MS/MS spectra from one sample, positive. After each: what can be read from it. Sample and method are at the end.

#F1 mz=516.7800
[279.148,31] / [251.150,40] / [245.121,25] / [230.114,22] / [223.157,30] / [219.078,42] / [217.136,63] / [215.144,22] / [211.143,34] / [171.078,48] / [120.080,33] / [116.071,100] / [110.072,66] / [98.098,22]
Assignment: Fragments with one fitting formula: 116.071 C5H10NO2+, 98.098 C6H12N+. No formula scored well. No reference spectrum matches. Retention time: 315 s.

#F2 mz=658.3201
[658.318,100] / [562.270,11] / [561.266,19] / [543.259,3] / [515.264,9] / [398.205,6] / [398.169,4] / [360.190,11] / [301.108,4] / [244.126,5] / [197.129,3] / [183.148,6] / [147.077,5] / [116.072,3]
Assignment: Tentative composition C34H45N5NaO7+. Retention time: 283 s.
Annotated peaks: 658.318 = C34H45N5NaO7+ precursor; 116.072 = C5H10NO2+

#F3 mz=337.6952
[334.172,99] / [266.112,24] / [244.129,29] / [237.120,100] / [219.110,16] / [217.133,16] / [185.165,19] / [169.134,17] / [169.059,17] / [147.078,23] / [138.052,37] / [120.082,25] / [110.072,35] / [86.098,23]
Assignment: Fragments with one fitting formula: 86.098 C5H12N+. No formula scored well. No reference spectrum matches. Retention time: 249 s.

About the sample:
Acquired on: maxis
Preparation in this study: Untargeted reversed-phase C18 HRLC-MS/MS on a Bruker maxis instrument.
Medium: CA-MHB
Run type: medium control
Study: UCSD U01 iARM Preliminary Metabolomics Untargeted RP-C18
